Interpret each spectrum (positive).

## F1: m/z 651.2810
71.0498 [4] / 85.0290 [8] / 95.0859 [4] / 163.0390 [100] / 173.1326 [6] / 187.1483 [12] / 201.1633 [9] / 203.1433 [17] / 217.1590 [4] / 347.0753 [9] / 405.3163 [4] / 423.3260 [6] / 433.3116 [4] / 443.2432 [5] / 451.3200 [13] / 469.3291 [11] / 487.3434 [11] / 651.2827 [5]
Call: By mass alone: 173.1326 C13H17+, 85.0290 C4H5O2+. Retention 5.6 min.

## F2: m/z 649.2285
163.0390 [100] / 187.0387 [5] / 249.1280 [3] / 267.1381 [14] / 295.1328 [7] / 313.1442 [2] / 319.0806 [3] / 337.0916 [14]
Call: Ranked ion formulas (unconfirmed): C35H37O12+ 0.89. If right, neutral C35H36O12, [M+H]+. Under C35H37O12+: fragments: 337.0916 C16H17O8+, 295.1328 C19H19O3+, 267.1381 C18H19O2+, 187.0387 C11H7O3+, 163.0390 C9H7O3+. Retention 5.7 min.

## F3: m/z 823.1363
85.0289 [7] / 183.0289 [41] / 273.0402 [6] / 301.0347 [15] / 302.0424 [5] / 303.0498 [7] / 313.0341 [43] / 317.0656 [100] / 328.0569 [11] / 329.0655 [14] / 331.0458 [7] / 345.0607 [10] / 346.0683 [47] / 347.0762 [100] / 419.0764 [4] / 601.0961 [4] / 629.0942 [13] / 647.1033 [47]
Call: Precursor loses C6H8O6 to 647.1033. By mass alone: 85.0289 C4H5O2+. Retention 5.7 min.

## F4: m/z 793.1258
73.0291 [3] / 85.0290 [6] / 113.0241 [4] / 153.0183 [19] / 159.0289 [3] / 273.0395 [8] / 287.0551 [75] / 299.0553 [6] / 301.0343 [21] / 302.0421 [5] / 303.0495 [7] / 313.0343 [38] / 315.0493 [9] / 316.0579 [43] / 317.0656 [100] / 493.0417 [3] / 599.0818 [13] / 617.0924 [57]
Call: Precursor loses C6H8O6 to 617.0924. By mass alone: 85.0290 C4H5O2+. Retention 5.8 min.

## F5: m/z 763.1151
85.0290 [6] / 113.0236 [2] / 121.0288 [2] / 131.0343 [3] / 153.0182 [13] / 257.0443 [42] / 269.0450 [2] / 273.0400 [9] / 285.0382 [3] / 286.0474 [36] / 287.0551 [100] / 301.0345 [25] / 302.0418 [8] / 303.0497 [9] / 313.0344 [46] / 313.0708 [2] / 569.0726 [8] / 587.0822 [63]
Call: Likely formula C36H26O19 ([M+H]+, ion C36H27O19+). Class: Flavonoids. Estimated probability 0.89. Retention 5.8 min.
Peaks: 587.0822 C30H19O13+ (C6H8O6 lost) | 569.0726 C30H17O12+ (C6H10O7 lost) | 313.0344 C16H9O7+ | 303.0497 C15H11O7+ | 301.0345 C15H9O7+ | 287.0551 C15H11O6+ | 286.0474 C15H10O6+• | 273.0400 C14H9O6+ | 257.0443 C14H9O5+ | 153.0182 C7H5O4+ | 85.0290 C4H5O2+

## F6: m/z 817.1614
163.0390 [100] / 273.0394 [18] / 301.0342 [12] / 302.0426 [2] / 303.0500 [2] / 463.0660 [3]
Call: Likely formula C40H32O19 ([M+H]+, ion C40H33O19+). Estimated probability 0.80. Retention 5.9 min.
Peaks: 301.0342 C15H9O7+ | 273.0394 C14H9O6+ | 163.0390 C9H7O3+
Chance of each structure for C40H32O19 [M+H]+: O=C(C=Cc1ccc(O)c(O)c1)OC1CC(O)(C(=O)O)CC(O)C1OC(=O)C=Cc1ccc2c(c1)OC1(O)C(=O)c3c(O)cc(O)cc3OC1(c1ccc(O)c(O)c1)O2, p=0.06 | O=C(C=Cc1ccc2c(c1)OC1(O)C(=O)c3c(O)cc(O)cc3OC1(c1ccc(O)c(O)c1)O2)OC1CC(O)(C(=O)O)CC(O)C1OC(=O)C=Cc1ccc(O)c(O)c1, p=0.05 | O=C(C=Cc1ccc(O)c(O)c1)OC1CC(OC(=O)C=Cc2ccc3c(c2)OC2(c4ccc(O)c(O)c4)Oc4cc(O)cc(O)c4C(=O)C2(O)O3)(C(=O)O)CC(O)C1O, p=0.04 | O=C(C=Cc1ccc(O)c(O)c1)OC1CC(O)(C(=O)O)CC(O)C1OC(=O)C=Cc1ccc2c(c1)OC1(c3ccc(O)c(O)c3)Oc3cc(O)cc(O)c3C(=O)C1(O)O2, p=0.04 | O=C(C=Cc1ccc(O)c(O)c1)OC1CC(OC(=O)C=Cc2ccc3c(c2)OC2(O)C(=O)c4c(O)cc(O)cc4OC2(c2ccc(O)c(O)c2)O3)(C(=O)O)CC(O)C1O, p=0.03 | something else, p=0.78

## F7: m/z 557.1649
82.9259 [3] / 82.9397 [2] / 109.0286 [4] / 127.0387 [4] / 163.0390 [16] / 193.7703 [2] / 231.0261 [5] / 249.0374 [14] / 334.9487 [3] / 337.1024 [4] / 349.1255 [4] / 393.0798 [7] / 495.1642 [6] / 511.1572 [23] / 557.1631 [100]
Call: Ranked ion formulas (unconfirmed): C26H30NaO12+ 0.11. By mass alone: 109.0286 C6H5O2+. Retention 5.9 min.

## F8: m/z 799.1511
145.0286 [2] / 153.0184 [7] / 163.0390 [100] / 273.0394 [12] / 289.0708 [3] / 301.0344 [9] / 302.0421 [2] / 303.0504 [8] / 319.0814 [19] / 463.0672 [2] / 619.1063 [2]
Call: Tentative composition C40H31O18+. Estimated probability 0.57. Retention 5.9 min.
Peaks: 319.0814 C16H15O7+ | 303.0504 C15H11O7+ | 301.0344 C15H9O7+ | 273.0394 C14H9O6+ | 163.0390 C9H7O3+ | 153.0184 C7H5O4+

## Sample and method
Species: Euthamia graminifolia
Mass spectrometer: Orbitrap Fusion
Material: flower
Setting: botanical garden, adult live plants
Dataset: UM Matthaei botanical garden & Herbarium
